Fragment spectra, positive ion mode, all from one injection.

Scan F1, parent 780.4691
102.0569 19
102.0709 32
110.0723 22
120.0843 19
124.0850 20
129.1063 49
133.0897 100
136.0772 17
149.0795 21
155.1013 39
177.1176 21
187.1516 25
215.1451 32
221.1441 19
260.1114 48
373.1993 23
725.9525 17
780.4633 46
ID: No annotation. Elutes at 5.4 min.

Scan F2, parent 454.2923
103.0783 9
123.1179 23
169.9884 8
184.0781 10
188.0083 10
219.9475 9
221.2258 10 C16H29+
239.2405 11
257.2481 15 C16H33O2+
260.9991 8
274.0551 9
282.2799 10 C18H36NO+
290.8638 10
311.2562 11 C19H35O3+
313.2714 100 C19H37O3+
314.2793 58
315.2794 22
331.3513 9
ID: Best ion formula, uncertain: C21H45NO7P+. Class: Glycerophospholipids. Confidence 0.76. Elutes at 8.6 min.

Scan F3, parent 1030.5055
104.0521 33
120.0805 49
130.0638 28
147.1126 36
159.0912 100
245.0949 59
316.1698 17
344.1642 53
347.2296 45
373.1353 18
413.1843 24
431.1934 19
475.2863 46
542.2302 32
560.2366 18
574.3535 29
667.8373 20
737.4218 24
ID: Fragments with one fitting formula: 120.0805 C8H10N+. Elutes at 6.9 min.

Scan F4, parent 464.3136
95.0845 3
121.1003 3
140.1415 5
155.0141 5
207.2391 4
269.0653 3
292.2992 100 C20H38N+
292.8368 3
293.3019 17
310.3101 26 C20H40NO+
311.3105 12
312.3202 4
390.2718 11
391.2785 10
417.1914 3
430.4620 4
446.3036 7 C23H45NO5P+ (H2O lost)
464.3159 7 precursor
ID: Tentatively the lipid LPE O-18:2 (C23H46NO6P, [M+H]+). A better scan would help confirm this. Confidence 0.54. Elutes at 9.2 min.

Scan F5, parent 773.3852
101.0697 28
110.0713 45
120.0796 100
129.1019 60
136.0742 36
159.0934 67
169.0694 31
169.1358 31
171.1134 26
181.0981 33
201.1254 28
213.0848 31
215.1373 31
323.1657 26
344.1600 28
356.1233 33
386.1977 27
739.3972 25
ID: Neutral losses: H2S to 739.3972. Fragments with one fitting formula: 101.0697 C4H9N2O+. Elutes at 7.0 min.

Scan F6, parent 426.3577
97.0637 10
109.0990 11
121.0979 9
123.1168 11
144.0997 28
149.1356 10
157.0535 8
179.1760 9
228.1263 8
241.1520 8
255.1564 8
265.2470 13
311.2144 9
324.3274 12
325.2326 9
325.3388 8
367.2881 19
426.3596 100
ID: Best ion formula, uncertain: C25H48NO4+. Elutes at 9.4 min.

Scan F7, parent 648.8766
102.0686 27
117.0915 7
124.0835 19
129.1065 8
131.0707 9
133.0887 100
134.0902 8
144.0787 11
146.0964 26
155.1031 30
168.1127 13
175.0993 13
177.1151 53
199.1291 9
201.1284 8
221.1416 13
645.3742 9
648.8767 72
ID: Fragments with one fitting formula: 146.0964 C10H12N+, 117.0915 C6H13O2+. Elutes at 5.1 min.

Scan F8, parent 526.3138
98.9839 8 H4O4P+
106.0534 5
137.1410 6
151.0406 6
155.0095 20 C3H8O5P+
159.0896 6
173.0222 16
184.0749 9 C12H10NO+
255.1968 5
308.2941 6 C20H38NO+
318.3469 5
341.3042 100 C21H41O3+
342.3096 14
343.3108 8
354.3011 21 C21H40NO3+
359.0367 5
421.2635 9
524.3531 7
ID: Probably LPS 18:0, C24H48NO9P, as [M+H]+. Confidence 0.75. Elutes at 9.7 min.

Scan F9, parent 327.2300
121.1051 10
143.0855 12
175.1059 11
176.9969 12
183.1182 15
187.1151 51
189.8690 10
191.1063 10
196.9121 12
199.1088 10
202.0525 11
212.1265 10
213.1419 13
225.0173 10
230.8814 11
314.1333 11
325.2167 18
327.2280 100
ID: The ion is C20H32NaO2+. This ion alone may not settle the call. Much of the strong signal is not assigned to this ion. Elutes at 9.9 min.

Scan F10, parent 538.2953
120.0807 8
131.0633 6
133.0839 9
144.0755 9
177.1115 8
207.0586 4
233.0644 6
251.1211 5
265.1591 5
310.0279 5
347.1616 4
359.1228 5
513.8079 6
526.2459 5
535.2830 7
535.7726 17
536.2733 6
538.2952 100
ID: Fragments with one fitting formula: 144.0755 C5H10N3O2+, 120.0807 C8H10N+. Elutes at 4.8 min.

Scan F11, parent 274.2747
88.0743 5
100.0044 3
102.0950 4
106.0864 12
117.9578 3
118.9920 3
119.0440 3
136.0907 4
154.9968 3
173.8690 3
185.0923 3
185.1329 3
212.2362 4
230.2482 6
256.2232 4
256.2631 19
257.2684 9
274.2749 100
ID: Best ion formula, uncertain: C16H36NO2+. Elutes at 7.0 min.

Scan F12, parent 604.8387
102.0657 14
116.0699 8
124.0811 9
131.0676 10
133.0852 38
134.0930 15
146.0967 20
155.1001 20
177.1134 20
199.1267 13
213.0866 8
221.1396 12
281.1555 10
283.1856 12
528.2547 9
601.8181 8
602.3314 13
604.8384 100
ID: Fragments with one fitting formula: 146.0967 C10H12N+, 116.0699 C5H10NO2+. Elutes at 5.0 min.

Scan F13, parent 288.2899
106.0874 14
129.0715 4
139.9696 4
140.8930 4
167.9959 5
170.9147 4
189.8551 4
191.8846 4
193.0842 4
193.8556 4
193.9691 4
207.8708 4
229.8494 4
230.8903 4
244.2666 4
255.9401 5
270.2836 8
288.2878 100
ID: Best ion formula, uncertain: C17H38NO2+. Elutes at 7.3 min.

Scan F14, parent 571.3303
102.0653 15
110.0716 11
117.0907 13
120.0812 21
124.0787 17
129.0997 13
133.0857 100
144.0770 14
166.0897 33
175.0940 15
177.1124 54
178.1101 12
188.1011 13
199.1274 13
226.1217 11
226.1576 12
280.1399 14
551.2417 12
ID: Fragments with one fitting formula: 120.0812 C8H10N+. Elutes at 5.0 min.

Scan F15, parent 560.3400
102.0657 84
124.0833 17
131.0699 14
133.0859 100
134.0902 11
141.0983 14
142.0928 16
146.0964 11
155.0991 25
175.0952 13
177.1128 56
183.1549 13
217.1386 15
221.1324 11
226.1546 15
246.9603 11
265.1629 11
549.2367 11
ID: Fragments with one fitting formula: 146.0964 C10H12N+. Elutes at 4.9 min.

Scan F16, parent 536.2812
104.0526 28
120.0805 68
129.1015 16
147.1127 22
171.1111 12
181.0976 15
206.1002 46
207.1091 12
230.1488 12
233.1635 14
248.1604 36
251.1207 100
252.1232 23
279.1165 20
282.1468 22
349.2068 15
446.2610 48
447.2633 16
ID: Fragments with one fitting formula: 120.0805 C8H10N+. Elutes at 4.7 min.

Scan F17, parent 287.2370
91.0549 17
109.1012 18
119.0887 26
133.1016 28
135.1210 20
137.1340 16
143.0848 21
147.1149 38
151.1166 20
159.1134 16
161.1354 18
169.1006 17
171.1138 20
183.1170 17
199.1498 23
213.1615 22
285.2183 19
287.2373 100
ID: The ion is C20H31O+. Much of the strong signal is not assigned to this ion. Elutes at 10.9 min.

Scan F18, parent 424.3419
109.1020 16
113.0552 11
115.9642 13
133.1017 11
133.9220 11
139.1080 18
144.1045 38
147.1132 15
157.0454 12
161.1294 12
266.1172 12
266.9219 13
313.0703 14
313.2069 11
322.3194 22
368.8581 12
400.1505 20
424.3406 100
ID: Best ion formula, uncertain: C25H46NO4+. Much of the strong signal is not assigned to this ion. Elutes at 9.0 min.

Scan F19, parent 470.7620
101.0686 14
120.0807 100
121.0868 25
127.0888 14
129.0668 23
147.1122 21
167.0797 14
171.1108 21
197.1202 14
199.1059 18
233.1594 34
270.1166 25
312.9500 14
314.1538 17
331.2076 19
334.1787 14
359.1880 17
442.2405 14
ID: Fragments with one fitting formula: 120.0807 C8H10N+. Elutes at 4.2 min.

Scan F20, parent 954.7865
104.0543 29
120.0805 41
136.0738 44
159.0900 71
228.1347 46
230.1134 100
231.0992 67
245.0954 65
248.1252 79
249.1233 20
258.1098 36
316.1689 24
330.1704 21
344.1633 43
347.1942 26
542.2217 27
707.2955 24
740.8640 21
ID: Fragments with one fitting formula: 120.0805 C8H10N+. Elutes at 6.9 min.

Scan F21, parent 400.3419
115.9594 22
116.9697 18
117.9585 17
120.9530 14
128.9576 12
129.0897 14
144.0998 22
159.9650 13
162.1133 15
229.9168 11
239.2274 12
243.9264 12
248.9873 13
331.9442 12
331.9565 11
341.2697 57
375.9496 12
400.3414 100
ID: The ion is C23H46NO4+. Much of the strong signal is not assigned to this ion. Elutes at 9.2 min.

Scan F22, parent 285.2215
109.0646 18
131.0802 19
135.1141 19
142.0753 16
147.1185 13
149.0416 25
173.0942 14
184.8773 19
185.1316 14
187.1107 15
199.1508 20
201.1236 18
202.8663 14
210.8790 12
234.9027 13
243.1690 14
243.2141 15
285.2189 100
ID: Best ion formula, uncertain: C20H29O+. A better scan would help confirm this. Much of the strong signal is not assigned to this ion. Elutes at 10.5 min.

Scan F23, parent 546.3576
104.1064 20 C5H14NO+
125.0024 8
146.9840 9 C4H4O4P+
152.0609 5
184.0732 100 C5H15NO4P+
185.0730 5
186.0794 6
258.1120 11 C15H16NO3+
271.2029 5 C19H27O+
278.0412 5 C9H13NO7P+
289.9593 5
339.2879 7 C21H39O3+
359.1119 5
361.2207 5
363.2870 6 C23H39O3+
485.2536 11
528.3441 7 C28H51NO6P+ (H2O lost)
546.3552 18 precursor
ID: C28H53NO7P+; most likely C28H52NO7P as [M+H]+. No structure assigned. Class: Glycerophospholipids. Confidence 0.76. Elutes at 8.9 min.

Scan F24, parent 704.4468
120.0795 6 C8H10N+
125.0125 5
131.0483 5 C9H7O+
136.0641 9
151.1505 5
152.0617 6
184.0738 100
185.0759 15
186.0712 6
221.0838 5
344.8888 5
395.8199 6
479.6871 6
493.7637 6
522.8730 5
529.2557 5
536.1097 5
704.4420 17 precursor
ID: Tentatively the lipid PC 28:3;O2 (C36H66NO10P, [M+H]+). A better scan would help confirm this. Confidence 0.64. Elutes at 10.2 min.

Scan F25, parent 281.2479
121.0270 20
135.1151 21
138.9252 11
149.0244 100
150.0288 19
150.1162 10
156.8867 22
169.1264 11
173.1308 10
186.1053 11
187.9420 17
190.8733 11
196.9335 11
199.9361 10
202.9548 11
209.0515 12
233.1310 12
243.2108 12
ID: Best ion formula, uncertain: C18H33O2+. A better scan would help confirm this. Much of the strong signal is not assigned to this ion. Elutes at 10.1 min.

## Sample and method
Sample origin: Homo sapiens
Acquired on: maXis
Preparation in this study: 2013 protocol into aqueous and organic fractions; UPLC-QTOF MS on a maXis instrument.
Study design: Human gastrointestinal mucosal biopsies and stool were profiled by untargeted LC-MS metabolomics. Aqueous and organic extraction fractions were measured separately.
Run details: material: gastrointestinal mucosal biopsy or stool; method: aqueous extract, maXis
Data set: Human dataset
Accession: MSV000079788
